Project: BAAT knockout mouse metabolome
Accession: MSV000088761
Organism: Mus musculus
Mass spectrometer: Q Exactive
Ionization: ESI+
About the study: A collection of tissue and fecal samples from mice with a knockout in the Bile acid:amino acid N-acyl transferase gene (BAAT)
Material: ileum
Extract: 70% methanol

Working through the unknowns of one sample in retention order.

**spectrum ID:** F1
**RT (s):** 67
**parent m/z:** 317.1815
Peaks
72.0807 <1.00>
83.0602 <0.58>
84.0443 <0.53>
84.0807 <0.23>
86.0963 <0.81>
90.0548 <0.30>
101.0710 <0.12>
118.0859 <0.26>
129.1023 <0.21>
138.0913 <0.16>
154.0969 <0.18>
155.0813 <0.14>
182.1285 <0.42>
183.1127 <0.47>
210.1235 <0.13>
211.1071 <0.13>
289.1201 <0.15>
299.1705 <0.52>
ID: C13H25N4O5+; most likely C13H24N4O5 as [M+H]+. No structure assigned. This scan alone may not settle the call.
Peak formulas, by exact mass: 299.1705 C13H23N4O4+ loss of H2O | 211.1071 C10H15N2O3+ | 210.1235 C10H16N3O2+ | 183.1127 C9H15N2O2+ | 182.1285 C9H16N3O+ | 155.0813 C7H11N2O2+ | 154.0969 C7H12N3O+ | 138.0913 C8H12NO+ | 129.1023 C6H13N2O+ | 118.0859 C5H12NO2+ | 101.0710 C4H9N2O+ | 90.0548 C3H8NO2+ | 86.0963 C5H12N+ | 84.0807 C5H10N+ | 84.0443 C4H6NO+ | 83.0602 C4H7N2+ | 72.0807 C4H10N+
Structure candidates for C13H24N4O5 [M+H]+, most likely first: Gly-Leu-Gln, CC(C)CC(NC(=O)CN)C(=O)NC(CCC(N)=O)C(=O)O, p=0.15 | Gly-Ile-Gln, CCC(C)C(NC(=O)CN)C(=O)NC(CCC(N)=O)C(=O)O, p=0.11 | not listed, p=0.74

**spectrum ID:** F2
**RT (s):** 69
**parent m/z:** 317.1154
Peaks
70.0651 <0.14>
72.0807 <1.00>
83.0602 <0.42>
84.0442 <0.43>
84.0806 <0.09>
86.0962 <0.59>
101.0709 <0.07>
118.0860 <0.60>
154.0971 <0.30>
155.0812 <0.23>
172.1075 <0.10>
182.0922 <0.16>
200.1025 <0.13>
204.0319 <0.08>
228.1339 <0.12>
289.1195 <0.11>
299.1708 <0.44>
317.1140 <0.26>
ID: Mass differences fit CO to 289.1195. Fragments with one fitting formula: 155.0812 C7H11N2O2+, 118.0860 C5H12NO2+, 101.0709 C4H9N2O+, 86.0962 C5H12N+, 84.0806 C5H10N+, 84.0442 C4H6NO+, 83.0602 C4H7N2+, 72.0807 C4H10N+, 70.0651 C4H8N+. Often a marker: 86.0962 (leucine or isoleucine immonium), 84.0442 (glutamate or glutamine fragment); isomers are possible.

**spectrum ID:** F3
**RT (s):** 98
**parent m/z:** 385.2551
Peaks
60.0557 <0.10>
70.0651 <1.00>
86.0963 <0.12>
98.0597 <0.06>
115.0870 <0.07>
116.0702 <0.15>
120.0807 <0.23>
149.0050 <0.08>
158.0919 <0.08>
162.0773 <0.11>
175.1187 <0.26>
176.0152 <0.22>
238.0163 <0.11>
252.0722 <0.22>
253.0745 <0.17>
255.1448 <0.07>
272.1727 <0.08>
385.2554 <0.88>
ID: [M+H]+ of C17H32N6O4; probably Ile-Pro-Arg, CCC(C)C(N)C(=O)N1CCCC1C(=O)NC(CCCN=C(N)N)C(=O)O or a near isomer.
Peak formulas, by exact mass: 385.2554 C17H33N6O4+ (precursor) | 255.1448 C11H19N4O3+ | 175.1187 C6H15N4O2+ | 162.0773 C7H8N5+ | 158.0919 C6H12N3O2+ | 120.0807 C8H10N+ | 116.0702 C5H10NO2+ | 115.0870 C5H11N2O+ | 98.0597 C5H8NO+ | 86.0963 C5H12N+ | 70.0651 C4H8N+
Structure candidates for C17H32N6O4 [M+H]+, most likely first: leucylprolylarginine, CC(C)CC(N)C(=O)N1CCCC1C(=O)NC(CCCN=C(N)N)C(=O)O, p=0.11 | Ile-Pro-Arg, CCC(C)C(N)C(=O)N1CCCC1C(=O)NC(CCCN=C(N)N)C(=O)O, p=0.05 | not listed, p=0.84

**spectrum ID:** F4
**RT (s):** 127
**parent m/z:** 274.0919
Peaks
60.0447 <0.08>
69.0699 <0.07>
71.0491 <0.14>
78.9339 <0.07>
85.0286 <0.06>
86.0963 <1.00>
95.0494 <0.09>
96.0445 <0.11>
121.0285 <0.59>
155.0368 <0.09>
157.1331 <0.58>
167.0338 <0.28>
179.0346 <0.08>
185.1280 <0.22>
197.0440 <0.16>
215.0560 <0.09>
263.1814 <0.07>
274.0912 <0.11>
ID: Likely 5-N-Acetyl-2-deoxy-2,3-didehydro-neuraminic acid, CC(=O)NC1C(O)C=C(C(=O)O)OC1C(O)C(O)CO (C11H17NO8, [M+H-H2O]+).
Peak formulas, by exact mass: 274.0912 C11H16NO7+ (precursor) | 197.0440 C9H9O5+ loss of C2H7NO2 | 179.0346 C9H7O4+ loss of C2H9NO3 | 167.0338 C8H7O4+ | 121.0285 C7H5O2+ | 96.0445 C5H6NO+ | 95.0494 C6H7O+ | 86.0963 C5H12N+ | 85.0286 C4H5O2+ | 71.0491 C4H7O+ | 69.0699 C5H9+ | 60.0447 C2H6NO+
Structure candidates for C11H17NO8 [M+H-H2O]+, most likely first: 5-N-Acetyl-2-deoxy-2,3-didehydro-neuraminic acid, CC(=O)NC1C(O)C=C(C(=O)O)OC1C(O)C(O)CO, p=0.71 | not listed, p=0.29

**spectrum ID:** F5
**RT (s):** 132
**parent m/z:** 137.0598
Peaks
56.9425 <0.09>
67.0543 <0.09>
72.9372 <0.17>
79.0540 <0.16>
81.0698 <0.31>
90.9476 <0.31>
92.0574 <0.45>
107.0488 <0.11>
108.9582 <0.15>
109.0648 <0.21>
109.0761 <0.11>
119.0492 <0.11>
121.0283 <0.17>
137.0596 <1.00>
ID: Composition C8H9O2+; not identified further. May be an in-source fragment.

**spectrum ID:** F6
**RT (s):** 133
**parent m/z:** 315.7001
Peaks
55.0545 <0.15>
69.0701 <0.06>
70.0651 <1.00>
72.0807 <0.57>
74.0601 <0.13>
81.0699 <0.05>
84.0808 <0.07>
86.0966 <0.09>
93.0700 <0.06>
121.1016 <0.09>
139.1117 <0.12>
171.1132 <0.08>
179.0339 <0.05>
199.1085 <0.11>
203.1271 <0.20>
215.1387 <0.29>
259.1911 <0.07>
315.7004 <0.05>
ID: Fragments with one fitting formula: 93.0700 C7H9+, 86.0966 C5H12N+, 84.0808 C5H10N+, 81.0699 C6H9+, 74.0601 C3H8NO+, 72.0807 C4H10N+, 70.0651 C4H8N+, 69.0701 C5H9+, 55.0545 C4H7+. Often a marker: 70.0651 (proline immonium); isomers are possible.

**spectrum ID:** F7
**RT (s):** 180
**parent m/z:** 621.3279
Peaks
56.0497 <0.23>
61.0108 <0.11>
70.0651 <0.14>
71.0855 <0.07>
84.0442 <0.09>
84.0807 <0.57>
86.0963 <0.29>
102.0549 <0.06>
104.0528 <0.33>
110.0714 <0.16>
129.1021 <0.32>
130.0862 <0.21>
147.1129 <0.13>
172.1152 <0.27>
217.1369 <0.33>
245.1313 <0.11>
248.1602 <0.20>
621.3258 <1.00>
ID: Fragments with one fitting formula: 147.1129 C6H15N2O2+, 130.0862 C6H12NO2+, 129.1021 C6H13N2O+, 110.0714 C5H8N3+, 102.0549 C4H8NO2+, 86.0963 C5H12N+, 84.0807 C5H10N+, 84.0442 C4H6NO+, 71.0855 C5H11+, 70.0651 C4H8N+, 56.0497 C3H6N+. Often a marker: 110.0714 (histidine immonium), 86.0963 (leucine or isoleucine immonium), 84.0807 (lysine or pipecolate immonium); isomers are possible.

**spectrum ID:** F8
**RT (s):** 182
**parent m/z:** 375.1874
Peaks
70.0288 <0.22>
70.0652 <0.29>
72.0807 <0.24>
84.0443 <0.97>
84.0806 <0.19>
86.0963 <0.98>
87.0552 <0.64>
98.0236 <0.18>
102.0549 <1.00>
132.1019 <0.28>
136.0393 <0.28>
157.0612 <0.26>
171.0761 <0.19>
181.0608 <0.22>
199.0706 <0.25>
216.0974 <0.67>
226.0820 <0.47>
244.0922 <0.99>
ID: Tentatively Asn-Glu-Ile, CCC(C)C(NC(=O)C(CCC(=O)O)NC(=O)C(N)CC(N)=O)C(=O)O or a related isomer (C15H26N4O7, [M+H]+). Class: Polypeptides.
Peak formulas, by exact mass: 244.0922 C9H14N3O5+ | 226.0820 C9H12N3O4+ | 216.0974 C8H14N3O4+ | 199.0706 C8H11N2O4+ | 181.0608 C8H9N2O3+ | 171.0761 C7H11N2O3+ | 157.0612 C6H9N2O3+ | 136.0393 C7H6NO2+ | 132.1019 C6H14NO2+ | 102.0549 C4H8NO2+ | 98.0236 C4H4NO2+ | 87.0552 C3H7N2O+ | 86.0963 C5H12N+ | 84.0806 C5H10N+ | 84.0443 C4H6NO+ | 72.0807 C4H10N+ | 70.0652 C4H8N+ | 70.0288 C3H4NO+
Structure candidates for C15H26N4O7 [M+H]+, most likely first: Asn-Glu-Ile, CCC(C)C(NC(=O)C(CCC(=O)O)NC(=O)C(N)CC(N)=O)C(=O)O, p=0.34 | Asn-Glu-Leu, CC(C)CC(NC(=O)C(CCC(=O)O)NC(=O)C(N)CC(N)=O)C(=O)O, p=0.03 | not listed, p=0.63

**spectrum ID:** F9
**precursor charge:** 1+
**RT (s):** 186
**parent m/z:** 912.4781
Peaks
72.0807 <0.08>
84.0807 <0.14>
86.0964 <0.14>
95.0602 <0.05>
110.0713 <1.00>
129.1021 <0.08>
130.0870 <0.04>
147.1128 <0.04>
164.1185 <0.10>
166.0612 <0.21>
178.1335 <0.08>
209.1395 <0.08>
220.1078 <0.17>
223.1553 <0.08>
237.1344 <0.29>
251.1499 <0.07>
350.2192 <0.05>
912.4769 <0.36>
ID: Ion formula probably C39H66N11O14+.
Peak formulas, by exact mass: 912.4769 C39H66N11O14+ (precursor) | 350.2192 C17H28N5O3+ | 251.1499 C12H19N4O2+ | 237.1344 C11H17N4O2+ | 223.1553 C11H19N4O+ | 220.1078 C11H14N3O2+ | 209.1395 C10H17N4O+ | 178.1335 C10H16N3+ | 166.0612 C7H8N3O2+ | 164.1185 C9H14N3+ | 147.1128 C6H15N2O2+ | 130.0870 C6H12NO2+ | 129.1021 C6H13N2O+ | 110.0713 C5H8N3+ | 95.0602 C5H7N2+ | 86.0964 C5H12N+ | 84.0807 C5H10N+ | 72.0807 C4H10N+

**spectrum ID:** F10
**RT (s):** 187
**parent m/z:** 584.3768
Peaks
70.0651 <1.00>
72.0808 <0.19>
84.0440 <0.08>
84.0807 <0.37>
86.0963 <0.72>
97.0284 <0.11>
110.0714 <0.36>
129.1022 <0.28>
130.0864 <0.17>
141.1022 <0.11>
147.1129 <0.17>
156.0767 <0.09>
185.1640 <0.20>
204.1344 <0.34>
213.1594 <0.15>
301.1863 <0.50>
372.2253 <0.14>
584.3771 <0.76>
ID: C27H50N7O7+; most likely C27H49N7O7 as [M+H]+. No structure assigned. Class: Polypeptides.
Peak formulas, by exact mass: 584.3771 C27H50N7O7+ (precursor) | 372.2253 C18H32N2O6+• | 301.1863 C13H25N4O4+ | 213.1594 C11H21N2O2+ | 204.1344 C8H18N3O3+ | 185.1640 C10H21N2O+ | 156.0767 C6H10N3O2+ | 147.1129 C6H15N2O2+ | 141.1022 C7H13N2O+ | 130.0864 C6H12NO2+ | 129.1022 C6H13N2O+ | 110.0714 C5H8N3+ | 97.0284 C5H5O2+ | 86.0963 C5H12N+ | 84.0807 C5H10N+ | 84.0440 C4H6NO+ | 72.0808 C4H10N+ | 70.0651 C4H8N+

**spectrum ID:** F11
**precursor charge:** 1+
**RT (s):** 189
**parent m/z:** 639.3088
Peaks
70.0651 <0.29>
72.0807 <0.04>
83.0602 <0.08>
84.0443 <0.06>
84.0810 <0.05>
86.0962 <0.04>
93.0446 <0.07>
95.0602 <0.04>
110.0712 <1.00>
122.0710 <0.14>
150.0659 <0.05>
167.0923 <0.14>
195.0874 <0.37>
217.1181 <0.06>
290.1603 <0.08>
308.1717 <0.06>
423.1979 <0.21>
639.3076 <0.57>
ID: Fragments with one fitting formula: 167.0923 C7H11N4O+, 122.0710 C6H8N3+, 110.0712 C5H8N3+, 93.0446 C5H5N2+, 84.0810 C5H10N+, 84.0443 C4H6NO+, 83.0602 C4H7N2+, 70.0651 C4H8N+. Often a marker: 110.0712 (histidine immonium), 70.0651 (proline immonium); isomers are possible.

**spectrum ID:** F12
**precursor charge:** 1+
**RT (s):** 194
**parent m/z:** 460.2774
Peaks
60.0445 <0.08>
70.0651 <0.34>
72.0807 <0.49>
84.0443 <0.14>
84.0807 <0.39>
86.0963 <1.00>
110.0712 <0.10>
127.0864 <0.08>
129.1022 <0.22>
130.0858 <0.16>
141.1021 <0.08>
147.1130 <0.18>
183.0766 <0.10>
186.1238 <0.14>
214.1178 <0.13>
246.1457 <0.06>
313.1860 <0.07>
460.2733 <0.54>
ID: Ion formula probably C20H38N5O7+. This scan alone may not settle the call.
Peak formulas, by exact mass: 460.2733 C20H38N5O7+ (precursor) | 313.1860 C14H25N4O4+ | 214.1178 C9H16N3O3+ | 186.1238 C8H16N3O2+ | 183.0766 C8H11N2O3+ | 147.1130 C6H15N2O2+ | 141.1021 C7H13N2O+ | 130.0858 C6H12NO2+ | 129.1022 C6H13N2O+ | 127.0864 C6H11N2O+ | 110.0712 C5H8N3+ | 86.0963 C5H12N+ | 84.0807 C5H10N+ | 84.0443 C4H6NO+ | 72.0807 C4H10N+ | 70.0651 C4H8N+ | 60.0445 C2H6NO+

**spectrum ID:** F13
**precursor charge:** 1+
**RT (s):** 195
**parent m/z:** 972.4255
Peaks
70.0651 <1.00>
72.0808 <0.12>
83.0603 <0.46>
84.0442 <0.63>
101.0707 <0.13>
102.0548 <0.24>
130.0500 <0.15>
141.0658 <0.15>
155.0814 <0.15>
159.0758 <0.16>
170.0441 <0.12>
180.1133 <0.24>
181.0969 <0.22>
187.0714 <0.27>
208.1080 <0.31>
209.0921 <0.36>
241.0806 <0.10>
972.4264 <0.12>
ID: Fragments with one fitting formula: 159.0758 C6H11N2O3+, 155.0814 C7H11N2O2+, 141.0658 C6H9N2O2+, 130.0500 C5H8NO3+, 102.0548 C4H8NO2+, 101.0707 C4H9N2O+, 84.0442 C4H6NO+, 83.0603 C4H7N2+, 72.0808 C4H10N+, 70.0651 C4H8N+. Often a marker: 84.0442 (glutamate or glutamine fragment), 70.0651 (proline immonium); isomers are possible.

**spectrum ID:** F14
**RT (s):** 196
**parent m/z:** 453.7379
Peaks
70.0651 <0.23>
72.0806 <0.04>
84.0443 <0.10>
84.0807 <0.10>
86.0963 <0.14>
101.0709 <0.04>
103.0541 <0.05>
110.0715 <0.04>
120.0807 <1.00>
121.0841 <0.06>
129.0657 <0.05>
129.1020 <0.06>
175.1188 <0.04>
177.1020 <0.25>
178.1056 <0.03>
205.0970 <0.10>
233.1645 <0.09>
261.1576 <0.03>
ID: Fragments with one fitting formula: 129.1020 C6H13N2O+, 129.0657 C5H9N2O2+, 120.0807 C8H10N+, 103.0541 C8H7+, 86.0963 C5H12N+, 84.0807 C5H10N+, 84.0443 C4H6NO+, 70.0651 C4H8N+. Often a marker: 120.0807 (phenylalanine immonium), 70.0651 (proline immonium); isomers are possible.

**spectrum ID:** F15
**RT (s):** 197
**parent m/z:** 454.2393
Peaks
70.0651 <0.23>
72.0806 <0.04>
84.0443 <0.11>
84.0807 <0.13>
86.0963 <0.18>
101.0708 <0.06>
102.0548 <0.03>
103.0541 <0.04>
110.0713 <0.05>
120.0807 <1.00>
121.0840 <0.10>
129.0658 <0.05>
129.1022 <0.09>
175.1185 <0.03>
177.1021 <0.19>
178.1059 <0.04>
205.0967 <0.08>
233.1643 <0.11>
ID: Ranked ion formulas (unconfirmed): C18H36N3O10+ (score 0.32, explains 91%). Fragments with one fitting formula: 129.1022 C6H13N2O+, 129.0658 C5H9N2O2+, 120.0807 C8H10N+, 110.0713 C5H8N3+, 101.0708 C4H9N2O+, 86.0963 C5H12N+, 84.0807 C5H10N+, 84.0443 C4H6NO+, 70.0651 C4H8N+. Often a marker: 120.0807 (phenylalanine immonium), 86.0963 (leucine or isoleucine immonium), 70.0651 (proline immonium); isomers are possible.

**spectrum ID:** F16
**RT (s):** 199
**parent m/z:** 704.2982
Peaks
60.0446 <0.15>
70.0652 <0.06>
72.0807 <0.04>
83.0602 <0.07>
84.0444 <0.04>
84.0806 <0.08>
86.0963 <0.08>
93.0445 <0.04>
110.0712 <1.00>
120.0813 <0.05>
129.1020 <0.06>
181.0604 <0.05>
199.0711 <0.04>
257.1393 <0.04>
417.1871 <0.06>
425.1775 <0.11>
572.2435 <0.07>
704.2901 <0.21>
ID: Ranked ion formulas (unconfirmed): C29H46N5O15+ (score 0.27, explains 100%). Fragments with one fitting formula: 129.1020 C6H13N2O+, 110.0712 C5H8N3+, 86.0963 C5H12N+, 84.0806 C5H10N+, 83.0602 C4H7N2+, 70.0652 C4H8N+, 60.0446 C2H6NO+. Often a marker: 110.0712 (histidine immonium); isomers are possible.

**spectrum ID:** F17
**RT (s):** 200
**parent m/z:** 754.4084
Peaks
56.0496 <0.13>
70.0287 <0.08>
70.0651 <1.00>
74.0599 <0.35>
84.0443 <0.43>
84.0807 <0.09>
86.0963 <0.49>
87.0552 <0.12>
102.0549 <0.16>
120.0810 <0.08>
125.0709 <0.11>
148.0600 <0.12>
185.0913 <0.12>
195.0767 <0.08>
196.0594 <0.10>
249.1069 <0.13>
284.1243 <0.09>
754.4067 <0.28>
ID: Ranked ion formulas (unconfirmed): C35H61N3NaO13+ (score 0.08, explains 100%). Fragments with one fitting formula: 125.0709 C6H9N2O+, 120.0810 C8H10N+, 102.0549 C4H8NO2+, 87.0552 C3H7N2O+, 86.0963 C5H12N+, 84.0807 C5H10N+, 84.0443 C4H6NO+, 74.0599 C3H8NO+, 70.0651 C4H8N+, 70.0287 C3H4NO+, 56.0496 C3H6N+. Often a marker: 86.0963 (leucine or isoleucine immonium), 84.0443 (glutamate or glutamine fragment), 70.0651 (proline immonium); isomers are possible.

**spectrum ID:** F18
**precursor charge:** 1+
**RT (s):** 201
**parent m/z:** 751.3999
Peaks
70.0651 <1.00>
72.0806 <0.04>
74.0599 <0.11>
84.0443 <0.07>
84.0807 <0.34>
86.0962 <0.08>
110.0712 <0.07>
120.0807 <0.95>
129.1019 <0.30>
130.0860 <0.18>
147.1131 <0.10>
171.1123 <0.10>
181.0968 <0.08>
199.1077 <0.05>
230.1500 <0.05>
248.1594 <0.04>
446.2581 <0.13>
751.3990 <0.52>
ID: Ion formula probably C34H55N8O11+.
Peak formulas, by exact mass: 751.3990 C34H55N8O11+ (precursor) | 248.1594 C10H22N3O4+ | 230.1500 C10H20N3O3+ | 199.1077 C9H15N2O3+ | 181.0968 C9H13N2O2+ | 171.1123 C8H15N2O2+ | 147.1131 C6H15N2O2+ | 130.0860 C6H12NO2+ | 129.1019 C6H13N2O+ | 120.0807 C8H10N+ | 110.0712 C5H8N3+ | 86.0962 C5H12N+ | 84.0807 C5H10N+ | 84.0443 C4H6NO+ | 74.0599 C3H8NO+ | 72.0806 C4H10N+ | 70.0651 C4H8N+

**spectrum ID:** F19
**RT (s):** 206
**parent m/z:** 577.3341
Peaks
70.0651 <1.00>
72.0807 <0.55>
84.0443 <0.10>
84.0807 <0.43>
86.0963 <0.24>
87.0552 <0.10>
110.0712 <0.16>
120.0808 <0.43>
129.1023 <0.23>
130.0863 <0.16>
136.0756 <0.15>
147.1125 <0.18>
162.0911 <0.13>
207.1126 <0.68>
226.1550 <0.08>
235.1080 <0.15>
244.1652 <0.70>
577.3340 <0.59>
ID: Ranked ion formulas (unconfirmed): C28H45N6O7+ (score 0.16, explains 100%). Fragments with one fitting formula: 147.1125 C6H15N2O2+, 136.0756 C8H10NO+, 130.0863 C6H12NO2+, 129.1023 C6H13N2O+, 120.0808 C8H10N+, 110.0712 C5H8N3+, 87.0552 C3H7N2O+, 86.0963 C5H12N+, 84.0807 C5H10N+, 84.0443 C4H6NO+, 72.0807 C4H10N+, 70.0651 C4H8N+. Often a marker: 136.0756 (tyrosine immonium), 120.0808 (phenylalanine immonium), 110.0712 (histidine immonium); isomers are possible.

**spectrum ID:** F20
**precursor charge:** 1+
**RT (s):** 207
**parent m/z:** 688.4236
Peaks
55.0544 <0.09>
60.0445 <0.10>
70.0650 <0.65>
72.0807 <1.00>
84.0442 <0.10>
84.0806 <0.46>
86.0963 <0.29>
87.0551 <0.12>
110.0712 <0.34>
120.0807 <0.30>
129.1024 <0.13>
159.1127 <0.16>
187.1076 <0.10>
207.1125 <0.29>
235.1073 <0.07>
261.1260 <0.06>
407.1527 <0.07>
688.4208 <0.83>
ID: Ion formula probably C31H58N7O10+.
Peak formulas, by exact mass: 688.4208 C31H58N7O10+ (precursor) | 407.1527 C13H23N6O9+ | 235.1073 C12H15N2O3+ | 207.1125 C11H15N2O2+ | 187.1076 C8H15N2O3+ | 159.1127 C7H15N2O2+ | 129.1024 C6H13N2O+ | 120.0807 C8H10N+ | 110.0712 C5H8N3+ | 87.0551 C3H7N2O+ | 86.0963 C5H12N+ | 84.0806 C5H10N+ | 84.0442 C4H6NO+ | 72.0807 C4H10N+ | 70.0650 C4H8N+ | 60.0445 C2H6NO+ | 55.0544 C4H7+

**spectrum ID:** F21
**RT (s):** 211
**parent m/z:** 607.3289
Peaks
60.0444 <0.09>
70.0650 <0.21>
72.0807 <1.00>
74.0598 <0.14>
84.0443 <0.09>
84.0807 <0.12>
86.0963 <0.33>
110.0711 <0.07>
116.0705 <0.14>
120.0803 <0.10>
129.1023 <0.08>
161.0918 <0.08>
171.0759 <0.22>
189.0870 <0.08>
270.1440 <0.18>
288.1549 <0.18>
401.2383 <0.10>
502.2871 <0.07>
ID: C25H47N6O11+; most likely C25H46N6O11 as [M+H]+. No structure assigned.
Peak formulas, by exact mass: 502.2871 C22H40N5O8+ | 288.1549 C12H22N3O5+ | 270.1440 C12H20N3O4+ | 189.0870 C7H13N2O4+ | 171.0759 C7H11N2O3+ | 161.0918 C6H13N2O3+ | 129.1023 C6H13N2O+ | 120.0803 C8H10N+ | 116.0705 C5H10NO2+ | 110.0711 C5H8N3+ | 86.0963 C5H12N+ | 84.0807 C5H10N+ | 84.0443 C4H6NO+ | 74.0598 C3H8NO+ | 72.0807 C4H10N+ | 70.0650 C4H8N+ | 60.0444 C2H6NO+

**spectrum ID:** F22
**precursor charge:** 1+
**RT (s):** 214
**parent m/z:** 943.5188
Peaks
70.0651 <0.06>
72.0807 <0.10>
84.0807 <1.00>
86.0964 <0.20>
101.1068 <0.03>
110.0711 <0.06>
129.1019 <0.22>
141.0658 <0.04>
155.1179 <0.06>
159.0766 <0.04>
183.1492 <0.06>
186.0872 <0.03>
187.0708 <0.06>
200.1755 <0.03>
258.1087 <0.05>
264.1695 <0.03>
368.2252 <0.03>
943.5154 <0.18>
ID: Fragments with one fitting formula: 155.1179 C8H15N2O+, 129.1019 C6H13N2O+, 110.0711 C5H8N3+, 86.0964 C5H12N+, 84.0807 C5H10N+, 72.0807 C4H10N+, 70.0651 C4H8N+. Often a marker: 86.0964 (leucine or isoleucine immonium), 84.0807 (lysine or pipecolate immonium); isomers are possible.

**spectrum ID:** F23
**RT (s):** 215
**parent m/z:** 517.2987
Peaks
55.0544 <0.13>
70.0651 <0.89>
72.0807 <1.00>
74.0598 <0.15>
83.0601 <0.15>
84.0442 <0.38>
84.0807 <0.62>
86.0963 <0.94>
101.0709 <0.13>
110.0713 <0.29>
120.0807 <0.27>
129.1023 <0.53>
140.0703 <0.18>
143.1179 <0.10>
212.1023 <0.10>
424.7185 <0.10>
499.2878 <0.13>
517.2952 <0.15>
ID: C22H41N6O8+; most likely C22H40N6O8 as [M+H]+. No structure assigned. This scan alone may not settle the call.
Peak formulas, by exact mass: 517.2952 C22H41N6O8+ (precursor) | 499.2878 C22H39N6O7+ loss of H2O | 212.1023 C9H14N3O3+ | 143.1179 C7H15N2O+ | 140.0703 C7H10NO2+ | 129.1023 C6H13N2O+ | 120.0807 C8H10N+ | 110.0713 C5H8N3+ | 101.0709 C4H9N2O+ | 86.0963 C5H12N+ | 84.0807 C5H10N+ | 84.0442 C4H6NO+ | 83.0601 C4H7N2+ | 74.0598 C3H8NO+ | 72.0807 C4H10N+ | 70.0651 C4H8N+ | 55.0544 C4H7+

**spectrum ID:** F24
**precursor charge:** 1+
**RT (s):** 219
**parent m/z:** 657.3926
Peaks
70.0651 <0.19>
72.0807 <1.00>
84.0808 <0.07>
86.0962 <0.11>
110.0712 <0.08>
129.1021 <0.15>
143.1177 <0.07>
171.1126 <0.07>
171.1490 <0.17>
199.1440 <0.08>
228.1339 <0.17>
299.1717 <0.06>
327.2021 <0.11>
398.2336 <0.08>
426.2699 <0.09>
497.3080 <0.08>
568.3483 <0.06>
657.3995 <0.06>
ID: Fragments with one fitting formula: 171.1490 C9H19N2O+, 171.1126 C8H15N2O2+, 143.1177 C7H15N2O+, 129.1021 C6H13N2O+, 110.0712 C5H8N3+, 86.0962 C5H12N+, 84.0808 C5H10N+, 72.0807 C4H10N+, 70.0651 C4H8N+. Often a marker: 70.0651 (proline immonium); isomers are possible.

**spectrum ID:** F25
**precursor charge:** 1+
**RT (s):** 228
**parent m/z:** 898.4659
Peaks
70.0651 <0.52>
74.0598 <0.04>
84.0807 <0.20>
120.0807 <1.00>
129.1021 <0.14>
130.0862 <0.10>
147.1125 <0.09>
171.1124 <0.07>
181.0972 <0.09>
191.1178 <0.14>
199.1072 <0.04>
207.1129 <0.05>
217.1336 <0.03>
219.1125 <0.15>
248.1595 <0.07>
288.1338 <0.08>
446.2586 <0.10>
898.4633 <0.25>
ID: Ion formula probably C43H64N9O12+. Class: Carboxylic acids and derivatives.
Peak formulas, by exact mass: 898.4633 C43H64N9O12+ (precursor) | 288.1338 C15H18N3O3+ | 248.1595 C10H22N3O4+ | 219.1125 C12H15N2O2+ | 207.1129 C11H15N2O2+ | 191.1178 C11H15N2O+ | 181.0972 C9H13N2O2+ | 171.1124 C8H15N2O2+ | 147.1125 C6H15N2O2+ | 130.0862 C6H12NO2+ | 129.1021 C6H13N2O+ | 120.0807 C8H10N+ | 84.0807 C5H10N+ | 74.0598 C3H8NO+ | 70.0651 C4H8N+
